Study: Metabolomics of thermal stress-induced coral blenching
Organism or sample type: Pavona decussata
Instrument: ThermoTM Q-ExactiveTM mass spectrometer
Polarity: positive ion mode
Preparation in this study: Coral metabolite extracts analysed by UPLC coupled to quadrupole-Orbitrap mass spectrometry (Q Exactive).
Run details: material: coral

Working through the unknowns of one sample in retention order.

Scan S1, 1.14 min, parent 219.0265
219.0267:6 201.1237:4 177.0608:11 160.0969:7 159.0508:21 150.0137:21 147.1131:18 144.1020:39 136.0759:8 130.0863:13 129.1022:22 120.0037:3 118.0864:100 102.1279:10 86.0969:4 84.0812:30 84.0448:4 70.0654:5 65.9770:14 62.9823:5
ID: Low-mass fragments fit 70.0654 C4H8N+. No formula scored well. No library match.

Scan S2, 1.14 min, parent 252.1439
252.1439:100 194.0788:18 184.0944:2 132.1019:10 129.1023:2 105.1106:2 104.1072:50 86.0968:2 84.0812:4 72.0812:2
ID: Ion C10H22NO6+, likely [M]+ of C10H22NO6; structure open.
Chance of each structure for C10H22NO6 [M]+: 0.20 C[N+](C)(C)CCOC(=O)C(O)C(O)C(O)CO (in silico); 0.80 none of these
Assigned peaks: 84.0812: C5H10N+; 86.0968: C5H12N+; 104.1072: C5H14NO+; 132.1019: C6H14NO2+; 252.1439: precursor

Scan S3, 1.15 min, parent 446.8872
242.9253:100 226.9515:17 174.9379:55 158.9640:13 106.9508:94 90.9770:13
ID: Reads as inorganic or metal-containing ion.

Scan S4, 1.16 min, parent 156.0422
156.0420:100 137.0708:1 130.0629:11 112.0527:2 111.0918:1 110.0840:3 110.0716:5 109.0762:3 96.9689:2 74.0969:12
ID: Mass differences fit CO2 to 112.0527, C3H9N to 96.9689. No formula scored well. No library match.

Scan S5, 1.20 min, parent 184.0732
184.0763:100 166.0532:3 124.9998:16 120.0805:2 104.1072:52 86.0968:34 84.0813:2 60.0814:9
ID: Mass differences fit C3H9N to 124.9998, HPO3 to 104.1072, H3PO4 to 86.0968. Candidate ion formulas, none certain: C5H15NO4P+, score 0.75. Assuming C5H15NO4P+: peaks explained: 124.9998 C2H6O4P+, 104.1072 C5H14NO+, 86.0968 C5H12N+, 84.0813 C5H10N+, 60.0814 C3H10N+. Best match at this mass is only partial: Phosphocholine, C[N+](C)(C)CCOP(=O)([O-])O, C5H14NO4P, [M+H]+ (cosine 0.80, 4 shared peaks).

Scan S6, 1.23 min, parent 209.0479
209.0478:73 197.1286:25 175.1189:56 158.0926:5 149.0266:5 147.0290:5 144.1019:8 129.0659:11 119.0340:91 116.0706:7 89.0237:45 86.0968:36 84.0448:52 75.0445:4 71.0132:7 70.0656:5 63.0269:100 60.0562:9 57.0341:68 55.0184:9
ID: Low-mass fragments fit 147.0290 C5H7O5+, 129.0659 C5H9N2O2+, 119.0340 C4H7O4+, 89.0237 C3H5O3+, 71.0132 C3H3O2+, 57.0341 C3H5O+, 55.0184 C3H3O+. No formula scored well. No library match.

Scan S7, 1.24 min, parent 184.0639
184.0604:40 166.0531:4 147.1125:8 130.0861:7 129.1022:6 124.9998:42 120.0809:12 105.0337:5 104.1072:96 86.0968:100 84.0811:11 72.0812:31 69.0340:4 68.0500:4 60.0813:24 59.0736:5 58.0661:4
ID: Likely choline sulfate, C[N+](C)(C)CCOS(=O)(=O)[O-] (C5H13NO4S, [M+H]+). Class: Organic sulfuric acids and derivatives.
Chance of each structure for C5H13NO4S [M+H]+: 0.71 choline sulfate, C[N+](C)(C)CCOS(=O)(=O)[O-]; 0.29 none of these
Assigned peaks: 58.0661: C3H8N+ dimethyliminium; 60.0813: C3H10N+ protonated trimethylamine; 69.0340: C4H5O+; 72.0812: C4H10N+; 84.0811: C5H10N+ loss of H4O4S; 86.0968: C5H12N+ loss of H2O4S; 104.1072: C5H14NO+ choline; 166.0531: C5H12NO3S+ loss of H2O

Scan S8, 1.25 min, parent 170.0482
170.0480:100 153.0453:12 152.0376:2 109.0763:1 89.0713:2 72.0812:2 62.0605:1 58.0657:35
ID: Ion formula probably C4H12NO4S+. This scan alone may not settle the call.
Assigned peaks: 58.0657: C3H8N+; 62.0605: C2H8NO+; 72.0812: C4H10N+ loss of H2O4S; 152.0376: C4H10NO3S+ loss of H2O; 170.0480: precursor

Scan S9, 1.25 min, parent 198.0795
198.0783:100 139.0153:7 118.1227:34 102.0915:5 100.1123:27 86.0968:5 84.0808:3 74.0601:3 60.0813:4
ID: Ion formula probably C6H16NO4S+. This spectrum alone may not be enough to confirm it.
Assigned peaks: 60.0813: C3H10N+; 74.0601: C3H8NO+; 84.0808: C5H10N+; 86.0968: C5H12N+; 100.1123: C6H14N+ loss of H2O4S; 102.0915: C5H12NO+ loss of CH4O3S; 118.1227: C6H16NO+ loss of SO3; 198.0783: precursor

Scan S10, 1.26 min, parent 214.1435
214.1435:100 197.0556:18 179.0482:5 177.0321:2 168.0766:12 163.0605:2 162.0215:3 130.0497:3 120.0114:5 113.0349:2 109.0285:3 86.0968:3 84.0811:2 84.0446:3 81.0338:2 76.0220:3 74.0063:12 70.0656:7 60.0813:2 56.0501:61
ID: Ion formula probably C11H20NO3+.
Assigned peaks: 56.0501: C3H6N+; 70.0656: C4H8N+; 84.0446: C4H6NO+; 86.0968: C5H12N+; 109.0285: C6H5O2+; 130.0497: C5H8NO3+ loss of C6H12; 214.1435: precursor

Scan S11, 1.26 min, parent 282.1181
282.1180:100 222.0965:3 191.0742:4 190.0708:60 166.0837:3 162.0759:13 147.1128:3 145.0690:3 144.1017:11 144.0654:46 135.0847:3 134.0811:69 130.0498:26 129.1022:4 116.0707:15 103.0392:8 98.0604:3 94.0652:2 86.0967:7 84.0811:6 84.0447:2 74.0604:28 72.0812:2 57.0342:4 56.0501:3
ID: Ion formula probably C10H20NO8+.
Assigned peaks: 56.0501: C3H6N+; 57.0342: C3H5O+; 74.0604: C3H8NO+; 84.0811: C5H10N+; 86.0967: C5H12N+; 98.0604: C5H8NO+; 103.0392: C4H7O3+; 116.0707: C5H10NO2+; 130.0498: C5H8NO3+; 134.0811: C5H12NO3+; 144.0654: C6H10NO3+; 144.1017: C7H14NO2+; 162.0759: C6H12NO4+; 190.0708: C7H12NO5+ loss of C3H8O3; 282.1180: precursor

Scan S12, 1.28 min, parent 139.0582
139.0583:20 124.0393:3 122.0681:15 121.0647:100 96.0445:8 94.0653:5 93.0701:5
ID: Low-mass fragments fit 93.0701 C7H9+. No formula scored well. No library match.

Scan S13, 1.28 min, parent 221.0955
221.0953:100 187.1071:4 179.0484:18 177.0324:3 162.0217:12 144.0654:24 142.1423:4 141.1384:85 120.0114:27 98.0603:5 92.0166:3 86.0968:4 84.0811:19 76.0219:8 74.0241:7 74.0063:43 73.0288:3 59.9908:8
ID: Ion formula probably C8H17N2O3S+.
Assigned peaks: 59.9908: CH2NS+; 74.0063: C2H4NS+; 74.0241: C2H4NO2+; 76.0219: C2H6NS+; 84.0811: C5H10N+; 86.0968: C5H12N+; 98.0603: C5H8NO+; 120.0114: C3H6NO2S+; 141.1384: C8H17N2+ loss of SO3; 144.0654: C6H10NO3+ loss of C2H7NS; 162.0217: C5H8NO3S+ loss of C3H9N; 177.0324: C5H9N2O3S+ loss of C3H8; 179.0484: C5H11N2O3S+ loss of C3H6; 187.1071: C8H15N2O3+ loss of H2S; 221.0953: precursor

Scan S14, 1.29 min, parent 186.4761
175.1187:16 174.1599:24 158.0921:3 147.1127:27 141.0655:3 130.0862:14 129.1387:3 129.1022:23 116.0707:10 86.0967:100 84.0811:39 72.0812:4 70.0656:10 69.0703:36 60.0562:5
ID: No formula scored well. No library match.

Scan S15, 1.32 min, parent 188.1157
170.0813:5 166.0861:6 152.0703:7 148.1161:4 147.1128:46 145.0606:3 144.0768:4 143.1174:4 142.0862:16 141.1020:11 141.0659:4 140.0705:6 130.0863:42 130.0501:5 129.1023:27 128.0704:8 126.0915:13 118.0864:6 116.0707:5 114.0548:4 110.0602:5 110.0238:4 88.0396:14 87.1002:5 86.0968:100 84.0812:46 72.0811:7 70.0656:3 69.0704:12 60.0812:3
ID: Low-mass fragments fit 147.1128 C6H15N2O2+, 142.0862 C7H12NO2+, 130.0863 C6H12NO2+, 129.1023 C6H13N2O+, 126.0915 C7H12NO+, 118.0864 C5H12NO2+, 116.0707 C5H10NO2+, 86.0968 C5H12N+, 84.0812 C5H10N+, 72.0811 C4H10N+, 69.0704 C5H9+. Possible markers: 86.0968 (leucine or isoleucine immonium), 84.0812 (lysine or pipecolate immonium). No formula scored well. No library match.

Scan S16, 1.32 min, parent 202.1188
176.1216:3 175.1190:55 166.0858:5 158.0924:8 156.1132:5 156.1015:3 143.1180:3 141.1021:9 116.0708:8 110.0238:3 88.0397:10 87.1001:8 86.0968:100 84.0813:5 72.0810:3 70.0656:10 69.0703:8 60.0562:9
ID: Ion formula probably C8H16N3O3+. Another ion of the same compound would help confirm this.
Assigned peaks: 69.0703: C5H9+; 70.0656: C4H8N+; 84.0813: C5H10N+; 86.0968: C5H12N+; 88.0397: C3H6NO2+; 116.0708: C5H10NO2+ loss of C3H6N2O; 141.1021: C7H13N2O+ loss of CH3NO2; 156.1132: C7H14N3O+ loss of CH2O2; 158.0924: C6H12N3O2+ loss of C2H4O
